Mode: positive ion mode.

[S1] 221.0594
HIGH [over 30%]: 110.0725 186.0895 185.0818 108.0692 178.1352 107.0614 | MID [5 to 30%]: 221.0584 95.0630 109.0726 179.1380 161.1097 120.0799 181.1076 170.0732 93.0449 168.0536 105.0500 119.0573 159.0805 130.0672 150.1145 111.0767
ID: Ion formula probably C10H10ClN4+. A better scan would help confirm this. Estimated probability 0.72. Eluted at 0.6 min.
Chance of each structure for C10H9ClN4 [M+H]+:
  4-N-(6-chloropyridazin-3-yl)benzene-1,4-diamine, Nc1ccc(Nc2ccc(Cl)nn2)cc1 0.07
  Nc1ccc(Nc2nccc(Cl)n2)cc1 (in silico) 0.03
  none of these 0.90
Peak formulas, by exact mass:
  221.0584 = precursor
  185.0818 = C10H9N4+
  170.0732 = C10H8N3+
  110.0725 = C5H8N3+
  107.0614 = C6H7N2+

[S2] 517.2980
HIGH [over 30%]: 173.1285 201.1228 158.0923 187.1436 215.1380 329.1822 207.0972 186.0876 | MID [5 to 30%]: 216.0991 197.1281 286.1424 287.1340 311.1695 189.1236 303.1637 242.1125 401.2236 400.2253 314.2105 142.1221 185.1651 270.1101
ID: Ion formula probably C22H41N6O8+. Estimated probability 0.63. Eluted at 1.5 min.
Peak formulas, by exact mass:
  401.2236 = C19H33N2O7+
  286.1424 = C12H20N3O5+
  242.1125 = C10H16N3O4+
  216.0991 = C8H14N3O4+
  215.1380 = C10H19N2O3+
  201.1228 = C9H17N2O3+
  197.1281 = C10H17N2O2+
  189.1236 = C8H17N2O3+
  187.1436 = C9H19N2O2+
  186.0876 = C7H12N3O3+
  185.1651 = C10H21N2O+
  173.1285 = C8H17N2O2+
  158.0923 = C6H12N3O2+
  142.1221 = C8H16NO+

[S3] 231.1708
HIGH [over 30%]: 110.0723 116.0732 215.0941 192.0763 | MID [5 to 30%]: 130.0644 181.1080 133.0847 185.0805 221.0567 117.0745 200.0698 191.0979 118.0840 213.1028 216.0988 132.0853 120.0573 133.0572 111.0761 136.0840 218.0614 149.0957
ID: Ion formula probably C11H23N2O3+. A better scan would help confirm this. Much of the strong signal is not assigned to this ion. Eluted at 0.9 min.

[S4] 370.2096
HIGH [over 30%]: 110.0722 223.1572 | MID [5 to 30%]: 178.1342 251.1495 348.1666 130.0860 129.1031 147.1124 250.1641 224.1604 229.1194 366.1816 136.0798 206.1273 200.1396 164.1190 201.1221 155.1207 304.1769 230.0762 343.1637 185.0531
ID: C16H28N5O5+; most likely C16H27N5O5 as [M+H]+. No structure assigned. Estimated probability 0.82. Eluted at 0.6 min.
Peak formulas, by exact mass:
  304.1769 = C15H22N5O2+
  251.1495 = C12H19N4O2+
  230.0762 = C8H12N3O5+
  229.1194 = C10H17N2O4+
  206.1273 = C11H16N3O+
  200.1396 = C9H18N3O2+
  178.1342 = C10H16N3+
  164.1190 = C9H14N3+
  147.1124 = C6H15N2O2+
  130.0860 = C6H12NO2+
  110.0722 = C5H8N3+

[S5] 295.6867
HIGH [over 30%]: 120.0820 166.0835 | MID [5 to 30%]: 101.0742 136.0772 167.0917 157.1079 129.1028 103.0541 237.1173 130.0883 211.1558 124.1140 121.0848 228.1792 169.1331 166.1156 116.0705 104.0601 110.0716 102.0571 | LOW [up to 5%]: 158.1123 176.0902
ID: Formula: undetermined. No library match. Eluted at 1.6 min.

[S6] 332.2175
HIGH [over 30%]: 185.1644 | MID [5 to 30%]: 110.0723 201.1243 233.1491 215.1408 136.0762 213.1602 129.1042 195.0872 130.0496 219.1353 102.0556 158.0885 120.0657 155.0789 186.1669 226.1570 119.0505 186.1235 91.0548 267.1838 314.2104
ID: Ion formula probably C15H30N3O5+. Estimated probability 0.83. Eluted at 0.7 min.
Peak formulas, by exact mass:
  314.2104 = C15H28N3O4+
  233.1491 = C10H21N2O4+
  226.1570 = C11H20N3O2+
  219.1353 = C9H19N2O4+
  215.1408 = C10H19N2O3+
  213.1602 = C11H21N2O2+
  201.1243 = C9H17N2O3+
  186.1235 = C8H16N3O2+
  185.1644 = C10H21N2O+
  136.0762 = C8H10NO+
  130.0496 = C5H8NO3+
  119.0505 = C8H7O+
  110.0723 = C5H8N3+
  102.0556 = C4H8NO2+
  91.0548 = C7H7+

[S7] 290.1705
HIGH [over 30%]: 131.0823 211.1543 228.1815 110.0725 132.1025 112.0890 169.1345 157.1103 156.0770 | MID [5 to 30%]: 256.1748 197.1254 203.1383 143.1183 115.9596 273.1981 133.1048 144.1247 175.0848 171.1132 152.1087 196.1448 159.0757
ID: Fragments with one fitting formula: 152.1087 C9H14NO+. Formula candidates: C12H24N3O5+ (score 0.19, explains 80%). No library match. Eluted at 0.9 min.

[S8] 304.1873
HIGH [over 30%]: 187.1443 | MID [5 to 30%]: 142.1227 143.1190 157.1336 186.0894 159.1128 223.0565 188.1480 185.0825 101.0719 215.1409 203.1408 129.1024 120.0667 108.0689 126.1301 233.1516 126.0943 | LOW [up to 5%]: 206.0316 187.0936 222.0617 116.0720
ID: Fragments with one fitting formula: 101.0719 C4H9N2O+. Formula candidates: C13H26N3O5+ (score 0.13, explains 81%). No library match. Eluted at 0.6 min.

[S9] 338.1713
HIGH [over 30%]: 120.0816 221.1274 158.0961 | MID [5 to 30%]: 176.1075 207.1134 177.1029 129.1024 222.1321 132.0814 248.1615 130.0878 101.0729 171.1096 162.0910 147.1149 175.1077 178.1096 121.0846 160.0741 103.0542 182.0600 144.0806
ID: [M+H]+ of C16H23N3O5; a weak lead is Thr-Phe-Ala, CC(NC(=O)C(Cc1ccccc1)NC(=O)C(N)C(C)O)C(=O)O or something close to it. Estimated probability 0.51. Eluted at 1.2 min.
Chance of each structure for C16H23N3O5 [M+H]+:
  Thr-Phe-Ala, CC(NC(=O)C(Cc1ccccc1)NC(=O)C(N)C(C)O)C(=O)O 0.51
  none of these 0.49
Peak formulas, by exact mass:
  221.1274 = C12H17N2O2+
  207.1134 = C11H15N2O2+
  182.0600 = C12H8NO+
  177.1029 = C10H13N2O+
  176.1075 = C11H14NO+
  175.1077 = C7H15N2O3+
  162.0910 = C10H12NO+
  160.0741 = C10H10NO+
  158.0961 = C11H12N+
  144.0806 = C10H10N+
  132.0814 = C9H10N+
  130.0878 = C6H12NO2+
  103.0542 = C8H7+
  101.0729 = C4H9N2O+

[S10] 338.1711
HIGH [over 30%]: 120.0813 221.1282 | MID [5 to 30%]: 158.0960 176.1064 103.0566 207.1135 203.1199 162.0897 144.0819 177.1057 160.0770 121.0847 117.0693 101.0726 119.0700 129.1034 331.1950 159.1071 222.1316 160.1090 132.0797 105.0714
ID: [M+H]+ of C16H23N3O5; a weak lead is Thr-Phe-Ala, CC(NC(=O)C(Cc1ccccc1)NC(=O)C(N)C(C)O)C(=O)O or something close to it. Estimated probability 0.51. Eluted at 1.1 min.
Chance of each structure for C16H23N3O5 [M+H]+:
  Thr-Phe-Ala, CC(NC(=O)C(Cc1ccccc1)NC(=O)C(N)C(C)O)C(=O)O 0.51
  none of these 0.49
Peak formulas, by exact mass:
  221.1282 = C12H17N2O2+
  207.1135 = C11H15N2O2+
  203.1199 = C12H15N2O+
  176.1064 = C11H14NO+
  162.0897 = C10H12NO+
  160.1090 = C6H14N3O2+
  160.0770 = C10H10NO+
  158.0960 = C11H12N+
  144.0819 = C10H10N+
  132.0797 = C9H10N+
  119.0700 = C5H11O3+
  117.0693 = C9H9+
  105.0714 = C8H9+
  101.0726 = C4H9N2O+

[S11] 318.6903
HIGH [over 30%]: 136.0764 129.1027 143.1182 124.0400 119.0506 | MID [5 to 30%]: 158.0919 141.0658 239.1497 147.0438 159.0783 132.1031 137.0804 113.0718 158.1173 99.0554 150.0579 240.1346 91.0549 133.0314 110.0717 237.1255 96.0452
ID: Fragments with one fitting formula: 113.0718 C5H9N2O+. Formula: undetermined. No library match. Eluted at 0.9 min.

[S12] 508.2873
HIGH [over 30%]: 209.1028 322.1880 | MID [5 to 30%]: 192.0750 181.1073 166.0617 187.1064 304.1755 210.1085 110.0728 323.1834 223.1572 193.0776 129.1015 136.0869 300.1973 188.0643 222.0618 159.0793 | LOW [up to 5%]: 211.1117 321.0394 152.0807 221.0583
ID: C23H38N7O6+; most likely C23H37N7O6 as [M+H]+. No structure assigned. Likely class: Polypeptides. Estimated probability 0.78. Eluted at 1.0 min.
Peak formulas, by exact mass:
  222.0618 = C8H8N5O3+
  166.0617 = C7H8N3O2+
  136.0869 = C7H10N3+

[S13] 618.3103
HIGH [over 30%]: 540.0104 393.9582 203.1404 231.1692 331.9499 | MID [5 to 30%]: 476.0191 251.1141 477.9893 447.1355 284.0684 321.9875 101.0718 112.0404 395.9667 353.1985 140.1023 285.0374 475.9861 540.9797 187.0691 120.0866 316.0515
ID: Fragments with one fitting formula: 112.0404 C5H6NO2+, 101.0718 C4H9N2O+. Formula: undetermined. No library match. Eluted at 1.2 min.

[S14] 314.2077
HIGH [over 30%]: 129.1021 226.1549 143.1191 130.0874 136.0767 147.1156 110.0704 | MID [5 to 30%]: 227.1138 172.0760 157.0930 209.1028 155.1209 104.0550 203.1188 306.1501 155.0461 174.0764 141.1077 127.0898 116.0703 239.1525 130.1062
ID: Fragments with one fitting formula: 116.0703 C5H10NO2+. Formula candidates: C15H28N3O4+ (score 0.18, explains 75%). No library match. Eluted at 1.4 min.

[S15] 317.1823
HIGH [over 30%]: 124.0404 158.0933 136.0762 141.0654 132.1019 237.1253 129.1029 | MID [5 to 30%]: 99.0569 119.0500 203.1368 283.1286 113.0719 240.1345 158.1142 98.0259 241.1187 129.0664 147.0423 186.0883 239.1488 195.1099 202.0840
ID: Fragments with one fitting formula: 113.0719 C5H9N2O+, 99.0569 C4H7N2O+. Formula: undetermined. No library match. Eluted at 0.7 min.

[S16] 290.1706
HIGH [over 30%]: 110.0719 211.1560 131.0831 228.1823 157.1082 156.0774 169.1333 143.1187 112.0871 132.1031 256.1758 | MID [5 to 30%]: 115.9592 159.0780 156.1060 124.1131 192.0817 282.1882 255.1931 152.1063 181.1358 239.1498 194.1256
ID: Fragments with one fitting formula: 124.1131 C8H14N+. Formula candidates: C12H24N3O5+ (score 0.14, explains 78%). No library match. Eluted at 0.9 min.

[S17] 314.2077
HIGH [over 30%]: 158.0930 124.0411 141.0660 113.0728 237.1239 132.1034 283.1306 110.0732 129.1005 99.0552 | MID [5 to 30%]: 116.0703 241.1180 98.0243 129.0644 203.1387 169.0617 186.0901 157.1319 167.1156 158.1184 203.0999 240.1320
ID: Fragments with one fitting formula: 116.0703 C5H10NO2+, 113.0728 C5H9N2O+, 98.0243 C4H4NO2+. Formula: undetermined. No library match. Eluted at 0.9 min.

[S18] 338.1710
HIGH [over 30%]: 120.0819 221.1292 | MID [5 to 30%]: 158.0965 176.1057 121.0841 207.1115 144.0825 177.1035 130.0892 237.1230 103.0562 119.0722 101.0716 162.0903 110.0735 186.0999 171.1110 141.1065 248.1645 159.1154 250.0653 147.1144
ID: [M+H]+ of C16H23N3O5; a weak lead is Thr-Phe-Ala, CC(NC(=O)C(Cc1ccccc1)NC(=O)C(N)C(C)O)C(=O)O or something close to it. Estimated probability 0.50. Eluted at 1.0 min.
Chance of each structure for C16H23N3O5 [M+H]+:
  Thr-Phe-Ala, CC(NC(=O)C(Cc1ccccc1)NC(=O)C(N)C(C)O)C(=O)O 0.50
  none of these 0.50
Peak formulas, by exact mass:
  248.1645 = C15H22NO2+
  237.1230 = C12H17N2O3+
  221.1292 = C12H17N2O2+
  207.1115 = C11H15N2O2+
  177.1035 = C10H13N2O+
  176.1057 = C11H14NO+
  171.1110 = C8H15N2O2+
  162.0903 = C10H12NO+
  159.1154 = C12H15+
  158.0965 = C11H12N+
  147.1144 = C6H15N2O2+
  144.0825 = C10H10N+
  101.0716 = C4H9N2O+

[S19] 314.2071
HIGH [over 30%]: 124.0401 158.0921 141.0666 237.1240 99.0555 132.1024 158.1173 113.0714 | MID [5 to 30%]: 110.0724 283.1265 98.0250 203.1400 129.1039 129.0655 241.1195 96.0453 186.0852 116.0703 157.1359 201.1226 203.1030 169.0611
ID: Ion formula probably C15H28N3O4+. This ion alone may not settle the call. Estimated probability 0.73. Eluted at 0.8 min.
Peak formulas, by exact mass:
  241.1195 = C11H17N2O4+
  237.1240 = C12H17N2O3+
  203.1400 = C9H19N2O3+
  203.1030 = C8H15N2O4+
  201.1226 = C9H17N2O3+
  186.0852 = C7H12N3O3+
  169.0611 = C7H9N2O3+
  158.1173 = C8H16NO2+
  158.0921 = C6H12N3O2+
  141.0666 = C6H9N2O2+
  132.1024 = C6H14NO2+
  129.0655 = C5H9N2O2+
  124.0401 = C6H6NO2+
  116.0703 = C5H10NO2+
  113.0714 = C5H9N2O+
  110.0724 = C5H8N3+
  99.0555 = C4H7N2O+
  98.0250 = C4H4NO2+
  96.0453 = C5H6NO+

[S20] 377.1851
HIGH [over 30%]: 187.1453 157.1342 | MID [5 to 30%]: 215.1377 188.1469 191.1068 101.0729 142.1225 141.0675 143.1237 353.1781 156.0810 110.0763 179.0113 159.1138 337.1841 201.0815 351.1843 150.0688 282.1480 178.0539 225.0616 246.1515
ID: Fragments with one fitting formula: 101.0729 C4H9N2O+. Formula: undetermined. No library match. Eluted at 1.2 min.

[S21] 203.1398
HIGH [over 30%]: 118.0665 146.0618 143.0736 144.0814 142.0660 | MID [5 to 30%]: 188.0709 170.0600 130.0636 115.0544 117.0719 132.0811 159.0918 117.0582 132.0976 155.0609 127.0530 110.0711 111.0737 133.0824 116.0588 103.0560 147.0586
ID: [M+H]+ of C9H18N2O3; a weak lead is Ala-Leu, CC(C)CC(NC(=O)C(C)N)C(=O)O or something close to it. Much of the strong signal is not assigned to this ion. Eluted at 1.1 min.

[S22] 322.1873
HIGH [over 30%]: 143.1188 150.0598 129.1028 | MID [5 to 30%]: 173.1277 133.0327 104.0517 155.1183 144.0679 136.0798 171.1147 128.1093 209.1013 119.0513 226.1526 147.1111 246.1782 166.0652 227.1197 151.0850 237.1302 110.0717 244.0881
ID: Fragments with one fitting formula: 147.1111 C6H15N2O2+. Formula: undetermined. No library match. Eluted at 0.9 min.

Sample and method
Source: Homo sapiens
Instrument: maXis
Study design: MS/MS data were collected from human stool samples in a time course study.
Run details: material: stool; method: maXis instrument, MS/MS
Data set: Human Stool Study from Human Stool
Keywords: Human, Time Course, Stool
